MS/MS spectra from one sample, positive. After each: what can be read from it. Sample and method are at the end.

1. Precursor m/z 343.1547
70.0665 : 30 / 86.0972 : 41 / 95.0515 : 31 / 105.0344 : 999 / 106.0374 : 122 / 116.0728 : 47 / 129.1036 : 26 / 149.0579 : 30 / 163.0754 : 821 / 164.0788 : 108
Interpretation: Tentatively Di(propylene glycol) dibenzoate, CC(COCC(C)OC(=O)c1ccccc1)OC(=O)c1ccccc1 (C20H22O5, [M+H]+). Class: Benzene and substituted derivatives. Estimated probability 0.60. RT 2.5 min.
Structure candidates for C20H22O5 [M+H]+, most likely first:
Di(propylene glycol) dibenzoate, CC(COCC(C)OC(=O)c1ccccc1)OC(=O)c1ccccc1 60%
2-(2-benzoyloxypropoxy)propyl benzoate, CC(COC(=O)c1ccccc1)OCC(C)OC(=O)c1ccccc1 11%
3-(3-benzoyloxypropoxy)propyl benzoate, O=C(OCCCOCCCOC(=O)c1ccccc1)c1ccccc1 10%
2-(1-benzoyloxypropan-2-yloxy)propyl benzoate, CC(COC(=O)c1ccccc1)OC(C)COC(=O)c1ccccc1 9%
not listed 10%
Peak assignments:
163.0754 C10H11O2+
105.0344 C7H5O+

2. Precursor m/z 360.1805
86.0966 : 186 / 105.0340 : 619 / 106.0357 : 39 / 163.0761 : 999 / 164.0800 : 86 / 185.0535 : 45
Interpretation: Tentatively Di(propylene glycol) dibenzoate, CC(COCC(C)OC(=O)c1ccccc1)OC(=O)c1ccccc1 (C20H22O5, [M+NH4]+). Class: Benzene and substituted derivatives. Estimated probability 0.62. RT 1.5 min.
Structure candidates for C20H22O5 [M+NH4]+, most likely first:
Di(propylene glycol) dibenzoate, CC(COCC(C)OC(=O)c1ccccc1)OC(=O)c1ccccc1 62%
2-(2-benzoyloxypropoxy)propyl benzoate, CC(COC(=O)c1ccccc1)OCC(C)OC(=O)c1ccccc1 14%
2-(1-benzoyloxypropan-2-yloxy)propyl benzoate, CC(COC(=O)c1ccccc1)OC(C)COC(=O)c1ccccc1 6%
3-(3-benzoyloxypropoxy)propyl benzoate, O=C(OCCCOCCCOC(=O)c1ccccc1)c1ccccc1 4%
not listed 14%
Peak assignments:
163.0761 C10H11O2+
105.0340 C7H5O+

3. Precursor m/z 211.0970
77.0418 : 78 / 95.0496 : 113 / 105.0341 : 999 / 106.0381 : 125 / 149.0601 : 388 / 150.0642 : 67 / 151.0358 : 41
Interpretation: [M+H]+ of C11H14O4, probably 2-(2-Hydroxyethoxy)ethyl benzoate, O=C(OCCOCCO)c1ccccc1. Class: Benzene and substituted derivatives. Estimated probability 0.75. RT 0.8 min.
Structure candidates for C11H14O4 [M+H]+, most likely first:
2-(2-Hydroxyethoxy)ethyl benzoate, O=C(OCCOCCO)c1ccccc1 75%
not listed 25%
Peak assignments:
149.0601 C9H9O2+ (*CCOC(=O)c1ccccc1)
105.0341 C7H5O+ benzoyl
95.0496 C6H7O+

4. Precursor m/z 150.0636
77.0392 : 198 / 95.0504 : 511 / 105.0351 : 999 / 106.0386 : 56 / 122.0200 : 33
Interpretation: Composition C9H9O2+; not identified further. What was isolated is the M+1 isotope of that ion. Estimated probability 0.97. RT 0.6 min.

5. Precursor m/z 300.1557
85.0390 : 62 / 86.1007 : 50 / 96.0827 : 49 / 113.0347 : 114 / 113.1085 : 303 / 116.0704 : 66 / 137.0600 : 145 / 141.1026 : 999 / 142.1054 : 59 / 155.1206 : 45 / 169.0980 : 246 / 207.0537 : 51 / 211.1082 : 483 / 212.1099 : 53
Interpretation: C13H22N3O5+; most likely C13H21N3O5 as [M+H]+. No structure assigned. Class: Carboxylic acids and derivatives. Estimated probability 0.72. RT 2.2 min.
Peak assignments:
211.1082 C10H15N2O3+ (C3H7NO2 lost)
169.0980 C8H13N2O2+
155.1206 C8H15N2O+
141.1026 C7H13N2O+
137.0600 C8H9O2+
116.0704 C5H10NO2+
113.1085 C6H13N2+
113.0347 C4H5N2O2+
96.0827 C6H10N+
85.0390 C3H5N2O+

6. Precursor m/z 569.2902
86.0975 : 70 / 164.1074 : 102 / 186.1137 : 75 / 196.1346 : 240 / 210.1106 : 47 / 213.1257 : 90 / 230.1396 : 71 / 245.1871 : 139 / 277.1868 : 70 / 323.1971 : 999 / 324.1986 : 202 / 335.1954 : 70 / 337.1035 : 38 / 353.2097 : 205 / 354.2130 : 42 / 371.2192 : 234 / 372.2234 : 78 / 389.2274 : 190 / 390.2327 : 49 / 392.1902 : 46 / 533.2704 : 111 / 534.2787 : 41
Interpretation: Losses from the precursor: 2 H2O to 533.2704, C6H12O6 to 389.2274, C12H20O10 to 245.1871. Low-mass fragments fit 86.0975 C5H12N+. RT 2.4 min.

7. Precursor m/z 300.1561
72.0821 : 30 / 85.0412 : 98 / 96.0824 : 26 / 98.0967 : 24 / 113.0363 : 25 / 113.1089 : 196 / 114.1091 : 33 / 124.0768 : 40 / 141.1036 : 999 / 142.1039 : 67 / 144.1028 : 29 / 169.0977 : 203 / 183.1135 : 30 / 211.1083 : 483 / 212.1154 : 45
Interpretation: C13H22N3O5+; most likely C13H21N3O5 as [M+H]+. No structure assigned. Class: Carboxylic acids and derivatives. Estimated probability 0.73. RT 2.4 min.
Peak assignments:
211.1083 C10H15N2O3+ (C3H7NO2 lost)
169.0977 C8H13N2O2+
141.1036 C7H13N2O+
113.1089 C6H13N2+
85.0412 C3H5N2O+

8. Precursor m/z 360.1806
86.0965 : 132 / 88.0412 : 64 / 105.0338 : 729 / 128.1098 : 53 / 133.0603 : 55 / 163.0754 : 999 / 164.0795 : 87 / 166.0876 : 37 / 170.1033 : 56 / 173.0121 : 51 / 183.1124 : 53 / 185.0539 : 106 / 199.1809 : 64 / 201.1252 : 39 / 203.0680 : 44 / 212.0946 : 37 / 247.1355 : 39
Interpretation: Tentatively Di(propylene glycol) dibenzoate, CC(COCC(C)OC(=O)c1ccccc1)OC(=O)c1ccccc1 (C20H22O5, [M+NH4]+). Estimated probability 0.60. RT 1.0 min.
Structure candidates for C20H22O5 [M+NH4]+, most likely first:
Di(propylene glycol) dibenzoate, CC(COCC(C)OC(=O)c1ccccc1)OC(=O)c1ccccc1 60%
2-(2-benzoyloxypropoxy)propyl benzoate, CC(COC(=O)c1ccccc1)OCC(C)OC(=O)c1ccccc1 14%
2-(1-benzoyloxypropan-2-yloxy)propyl benzoate, CC(COC(=O)c1ccccc1)OC(C)COC(=O)c1ccccc1 6%
3-(3-benzoyloxypropoxy)propyl benzoate, O=C(OCCCOCCCOC(=O)c1ccccc1)c1ccccc1 4%
not listed 16%
Peak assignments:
163.0754 C10H11O2+
105.0338 C7H5O+

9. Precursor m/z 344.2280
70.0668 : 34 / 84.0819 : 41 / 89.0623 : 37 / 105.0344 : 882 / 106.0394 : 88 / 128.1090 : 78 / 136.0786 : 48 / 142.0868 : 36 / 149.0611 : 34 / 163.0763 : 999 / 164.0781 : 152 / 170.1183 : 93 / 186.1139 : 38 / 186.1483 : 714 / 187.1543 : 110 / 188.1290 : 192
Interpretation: Composition C14H34NO8+; not identified further. Class: Organooxygen compounds. A better scan would help confirm this. Estimated probability 0.97. RT 2.6 min.
Peak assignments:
188.1290 C9H18NO3+
186.1483 C10H20NO2+
170.1183 C9H16NO2+
163.0763 C10H11O2+
105.0344 C7H5O+

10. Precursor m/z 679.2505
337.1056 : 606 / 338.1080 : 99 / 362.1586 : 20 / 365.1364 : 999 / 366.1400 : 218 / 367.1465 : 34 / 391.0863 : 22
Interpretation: Ranked ion formulas (unconfirmed): C29H43O18+ (score 0.19, explains 100%). RT 0.9 min.

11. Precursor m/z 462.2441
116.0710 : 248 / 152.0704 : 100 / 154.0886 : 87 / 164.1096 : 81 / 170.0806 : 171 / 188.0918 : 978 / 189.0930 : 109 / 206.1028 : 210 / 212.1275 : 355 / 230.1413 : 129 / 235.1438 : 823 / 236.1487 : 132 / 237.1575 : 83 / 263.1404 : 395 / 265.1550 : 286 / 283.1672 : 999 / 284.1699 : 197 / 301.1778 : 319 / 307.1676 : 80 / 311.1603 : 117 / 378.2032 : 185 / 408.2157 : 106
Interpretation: C20H36N3O9+; most likely C20H35N3O9 as [M+H]+. No structure assigned. Estimated probability 0.86. RT 2.2 min.
Structure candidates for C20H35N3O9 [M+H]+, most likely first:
CC(C)CC(NC(=O)C(C)NCC(=O)C(O)C(O)C(O)CO)C(=O)N1CCCC1C(=O)O (in silico) 7%
CCC(C)C(NC(=O)C(C)NCC(=O)C(O)C(O)C(O)CO)C(=O)N1CCCC1C(=O)O (in silico) 5%
not listed 88%
Peak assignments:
408.2157 C20H30N3O6+ (3 H2O lost)
378.2032 C19H28N3O5+ (CH8O4 lost)
311.1603 C15H23N2O5+
301.1778 C14H25N2O5+
283.1672 C14H23N2O4+
265.1550 C14H21N2O3+
235.1438 C13H19N2O2+
230.1413 C11H20NO4+
206.1028 C8H16NO5+
188.0918 C8H14NO4+
170.0806 C8H12NO3+
164.1096 C10H14NO+
154.0886 C8H12NO2+
152.0704 C8H10NO2+
116.0710 C5H10NO2+

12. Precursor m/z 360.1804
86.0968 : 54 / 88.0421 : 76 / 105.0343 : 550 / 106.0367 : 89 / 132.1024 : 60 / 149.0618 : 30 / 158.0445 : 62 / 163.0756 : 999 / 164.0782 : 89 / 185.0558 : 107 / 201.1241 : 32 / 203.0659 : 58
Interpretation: Tentatively Di(propylene glycol) dibenzoate, CC(COCC(C)OC(=O)c1ccccc1)OC(=O)c1ccccc1 (C20H22O5, [M+NH4]+). Estimated probability 0.61. RT 0.8 min.
Structure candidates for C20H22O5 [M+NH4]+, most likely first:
Di(propylene glycol) dibenzoate, CC(COCC(C)OC(=O)c1ccccc1)OC(=O)c1ccccc1 61%
2-(2-benzoyloxypropoxy)propyl benzoate, CC(COC(=O)c1ccccc1)OCC(C)OC(=O)c1ccccc1 14%
2-(1-benzoyloxypropan-2-yloxy)propyl benzoate, CC(COC(=O)c1ccccc1)OC(C)COC(=O)c1ccccc1 6%
3-(3-benzoyloxypropoxy)propyl benzoate, O=C(OCCCOCCCOC(=O)c1ccccc1)c1ccccc1 4%
not listed 15%
Peak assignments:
163.0756 C10H11O2+
158.0445 C6H8NO4+
105.0343 C7H5O+

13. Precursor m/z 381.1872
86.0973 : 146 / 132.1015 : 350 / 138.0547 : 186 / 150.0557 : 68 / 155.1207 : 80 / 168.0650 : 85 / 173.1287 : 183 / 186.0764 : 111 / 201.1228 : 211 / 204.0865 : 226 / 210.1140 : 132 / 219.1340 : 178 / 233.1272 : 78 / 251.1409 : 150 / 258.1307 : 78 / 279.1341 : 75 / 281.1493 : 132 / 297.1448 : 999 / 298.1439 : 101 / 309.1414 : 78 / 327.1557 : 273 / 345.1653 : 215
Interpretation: C15H29N2O9+; most likely C15H28N2O9 as [M+H]+. No structure assigned. Estimated probability 0.88. RT 0.6 min.
Peak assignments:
345.1653 C15H25N2O7+ (2 H2O lost)
327.1557 C15H23N2O6+ (3 H2O lost)
297.1448 C14H21N2O5+ (CH8O4 lost)
281.1493 C14H21N2O4+
279.1341 C14H19N2O4+
251.1409 C13H19N2O3+
219.1340 C9H19N2O4+
204.0865 C8H14NO5+
201.1228 C9H17N2O3+
186.0764 C8H12NO4+
173.1287 C8H17N2O2+
168.0650 C8H10NO3+
150.0557 C8H8NO2+
138.0547 C7H8NO2+
132.1015 C6H14NO2+
86.0973 C5H12N+

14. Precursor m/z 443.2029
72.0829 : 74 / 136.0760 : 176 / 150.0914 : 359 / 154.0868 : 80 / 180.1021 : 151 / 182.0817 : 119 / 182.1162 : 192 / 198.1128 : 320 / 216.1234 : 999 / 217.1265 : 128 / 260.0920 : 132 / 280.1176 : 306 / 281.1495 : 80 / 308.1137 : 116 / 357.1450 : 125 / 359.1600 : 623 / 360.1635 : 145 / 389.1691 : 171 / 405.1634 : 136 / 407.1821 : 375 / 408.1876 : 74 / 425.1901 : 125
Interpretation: C20H31N2O9+; most likely C20H30N2O9 as [M+H]+. No structure assigned. Class: Carboxylic acids and derivatives. Estimated probability 0.83. RT 0.6 min.
Structure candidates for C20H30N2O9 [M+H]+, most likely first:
CC(C)C(NCC1(O)OCC(O)C(O)C1O)C(=O)NC(Cc1ccc(O)cc1)C(=O)O 18%
CC(C)C(NCC(=O)C(O)C(O)C(O)CO)C(=O)NC(Cc1ccc(O)cc1)C(=O)O (in silico) 10%
not listed 72%
Peak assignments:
425.1901 C20H29N2O8+ (H2O lost)
407.1821 C20H27N2O7+ (2 H2O lost)
357.1450 C19H21N2O5+ (CH10O4 lost)
308.1137 C15H18NO6+
281.1495 C14H21N2O4+
280.1176 C14H18NO5+
216.1234 C10H18NO4+
198.1128 C10H16NO3+
182.0817 C9H12NO3+
180.1021 C10H14NO2+
154.0868 C8H12NO2+
150.0914 C9H12NO+
136.0760 C8H10NO+
72.0829 C4H10N+

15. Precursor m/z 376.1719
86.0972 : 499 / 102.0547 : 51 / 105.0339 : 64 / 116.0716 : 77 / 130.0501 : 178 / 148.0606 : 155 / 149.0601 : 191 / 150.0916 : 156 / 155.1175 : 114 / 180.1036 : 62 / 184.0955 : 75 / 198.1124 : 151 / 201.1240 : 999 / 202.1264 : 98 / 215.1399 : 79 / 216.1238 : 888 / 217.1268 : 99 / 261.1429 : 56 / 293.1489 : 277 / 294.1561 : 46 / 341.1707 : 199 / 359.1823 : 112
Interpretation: [M+H]+ of C15H25N3O8; a weak lead is Asp-Leu-Glu, CC(C)CC(NC(=O)C(N)CC(=O)O)C(=O)NC(CCC(=O)O)C(=O)O or something close to it. Estimated probability 0.51. RT 0.7 min.
Structure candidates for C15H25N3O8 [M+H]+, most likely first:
Asp-Ile-Glu, CCC(C)C(NC(=O)C(N)CC(=O)O)C(=O)NC(CCC(=O)O)C(=O)O 11%
Asp-Leu-Glu, CC(C)CC(NC(=O)C(N)CC(=O)O)C(=O)NC(CCC(=O)O)C(=O)O 9%
CC(C)CC(NC(=O)CC(N)C(=O)O)C(=O)NC(CCC(=O)O)C(=O)O (in silico) 4%
not listed 76%
Peak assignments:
294.1561 C12H24NO7+ (C3H2N2O lost)
216.1238 C10H18NO4+
215.1399 C10H19N2O3+
201.1240 C9H17N2O3+
198.1124 C10H16NO3+
184.0955 C4H14N3O5+
180.1036 C10H14NO2+
155.1175 C8H15N2O+
150.0916 C9H12NO+
149.0601 C9H9O2+
148.0606 C5H10NO4+
130.0501 C5H8NO3+
116.0716 C5H10NO2+
105.0339 C7H5O+
102.0547 C4H8NO2+
86.0972 C5H12N+

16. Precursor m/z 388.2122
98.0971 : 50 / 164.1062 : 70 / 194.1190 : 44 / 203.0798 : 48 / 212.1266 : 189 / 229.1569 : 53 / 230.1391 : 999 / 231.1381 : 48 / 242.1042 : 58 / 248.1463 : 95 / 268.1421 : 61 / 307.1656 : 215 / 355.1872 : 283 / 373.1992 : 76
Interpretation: Low-mass fragments fit 98.0971 C6H12N+. Ranked ion formulas (unconfirmed): C20H31NNaO5+ (score 0.09, explains 100%). RT 1.0 min.

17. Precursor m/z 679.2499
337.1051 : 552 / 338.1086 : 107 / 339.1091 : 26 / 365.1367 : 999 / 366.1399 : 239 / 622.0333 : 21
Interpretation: Ranked ion formulas (unconfirmed): C29H43O18+ (score 0.25, explains 95%). RT 1.5 min.

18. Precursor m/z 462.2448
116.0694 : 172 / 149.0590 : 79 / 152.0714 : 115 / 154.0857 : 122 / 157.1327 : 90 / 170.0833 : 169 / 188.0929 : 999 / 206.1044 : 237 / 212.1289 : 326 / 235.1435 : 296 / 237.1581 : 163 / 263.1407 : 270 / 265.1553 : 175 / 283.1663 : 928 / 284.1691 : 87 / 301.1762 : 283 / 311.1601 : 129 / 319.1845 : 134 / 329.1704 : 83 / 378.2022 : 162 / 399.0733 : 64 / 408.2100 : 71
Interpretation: C20H36N3O9+; most likely C20H35N3O9 as [M+H]+. No structure assigned. Estimated probability 0.84. RT 2.0 min.
Structure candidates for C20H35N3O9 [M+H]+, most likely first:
CC(C)CC(NC(=O)C(C)NCC(=O)C(O)C(O)C(O)CO)C(=O)N1CCCC1C(=O)O (in silico) 7%
CCC(C)C(NC(=O)C(C)NCC(=O)C(O)C(O)C(O)CO)C(=O)N1CCCC1C(=O)O (in silico) 5%
not listed 88%
Peak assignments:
311.1601 C15H23N2O5+
301.1762 C14H25N2O5+
283.1663 C14H23N2O4+
265.1553 C14H21N2O3+
212.1289 C11H18NO3+
206.1044 C8H16NO5+
188.0929 C8H14NO4+
170.0833 C8H12NO3+
154.0857 C8H12NO2+
152.0714 C8H10NO2+

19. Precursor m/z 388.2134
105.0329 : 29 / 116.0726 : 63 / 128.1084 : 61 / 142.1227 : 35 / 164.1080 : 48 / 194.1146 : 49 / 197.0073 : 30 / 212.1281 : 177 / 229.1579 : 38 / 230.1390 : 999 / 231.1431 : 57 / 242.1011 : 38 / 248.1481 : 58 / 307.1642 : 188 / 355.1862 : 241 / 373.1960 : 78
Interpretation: Low-mass fragments fit 116.0726 C5H10NO2+. Ranked ion formulas (unconfirmed): C19H34NO5S+ (score 0.13, explains 100%). RT 1.5 min.

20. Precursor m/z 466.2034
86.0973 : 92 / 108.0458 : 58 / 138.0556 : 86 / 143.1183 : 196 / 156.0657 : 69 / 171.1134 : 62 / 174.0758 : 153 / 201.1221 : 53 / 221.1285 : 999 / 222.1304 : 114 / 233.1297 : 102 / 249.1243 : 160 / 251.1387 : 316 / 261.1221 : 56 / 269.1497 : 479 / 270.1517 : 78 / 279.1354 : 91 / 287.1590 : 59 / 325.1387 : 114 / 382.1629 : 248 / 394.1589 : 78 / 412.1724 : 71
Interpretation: Best ion formula, uncertain: C18H32N3O11+. Estimated probability 0.52. RT 0.5 min.
Peak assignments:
412.1724 C18H26N3O8+ (3 H2O lost)
382.1629 C17H24N3O7+ (CH8O4 lost)
287.1590 C13H23N2O5+
269.1497 C13H21N2O4+
251.1387 C13H19N2O3+
249.1243 C13H17N2O3+
233.1297 C13H17N2O2+
221.1285 C12H17N2O2+
174.0758 C7H12NO4+
171.1134 C8H15N2O2+
156.0657 C7H10NO3+
143.1183 C7H15N2O+
138.0556 C7H8NO2+
108.0458 C6H6NO+
86.0973 C5H12N+

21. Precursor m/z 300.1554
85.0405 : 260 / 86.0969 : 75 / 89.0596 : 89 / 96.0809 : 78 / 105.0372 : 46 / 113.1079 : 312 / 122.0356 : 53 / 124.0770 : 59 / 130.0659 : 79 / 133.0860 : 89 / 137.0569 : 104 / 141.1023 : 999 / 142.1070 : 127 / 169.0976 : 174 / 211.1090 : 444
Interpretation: C13H22N3O5+; most likely C13H21N3O5 as [M+H]+. No structure assigned. Class: Carboxylic acids and derivatives. Estimated probability 0.71. RT 2.2 min.
Peak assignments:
211.1090 C10H15N2O3+ (C3H7NO2 lost)
169.0976 C8H13N2O2+
141.1023 C7H13N2O+
137.0569 C3H9N2O4+
133.0860 C6H13O3+
130.0659 C9H8N+
124.0770 C7H10NO+
122.0356 C5H4N3O+
113.1079 C6H13N2+
96.0809 C6H10N+
89.0596 C4H9O2+
86.0969 C5H12N+
85.0405 C3H5N2O+

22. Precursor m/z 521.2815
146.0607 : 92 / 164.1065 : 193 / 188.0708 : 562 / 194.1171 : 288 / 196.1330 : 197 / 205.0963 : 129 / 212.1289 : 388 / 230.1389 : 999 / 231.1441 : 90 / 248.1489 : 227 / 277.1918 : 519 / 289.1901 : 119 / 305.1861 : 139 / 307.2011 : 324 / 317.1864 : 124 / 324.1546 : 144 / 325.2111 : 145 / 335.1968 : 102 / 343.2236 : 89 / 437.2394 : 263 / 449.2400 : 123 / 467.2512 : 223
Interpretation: C22H41N4O10+; most likely C22H40N4O10 as [M+H]+. No structure assigned. Class: Carboxylic acids and derivatives. A better scan would help confirm this. Estimated probability 0.86. RT 1.0 min.
Peak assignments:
467.2512 C22H35N4O7+ (3 H2O lost)
335.1968 C13H27N4O6+
317.1864 C13H25N4O5+
305.1861 C12H25N4O5+
289.1901 C12H25N4O4+
248.1489 C11H22NO5+
230.1389 C11H20NO4+
212.1289 C11H18NO3+
188.0708 C11H10NO2+
146.0607 C9H8NO+

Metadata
Sample origin: Homo sapiens
MS platform: maXis
Preparation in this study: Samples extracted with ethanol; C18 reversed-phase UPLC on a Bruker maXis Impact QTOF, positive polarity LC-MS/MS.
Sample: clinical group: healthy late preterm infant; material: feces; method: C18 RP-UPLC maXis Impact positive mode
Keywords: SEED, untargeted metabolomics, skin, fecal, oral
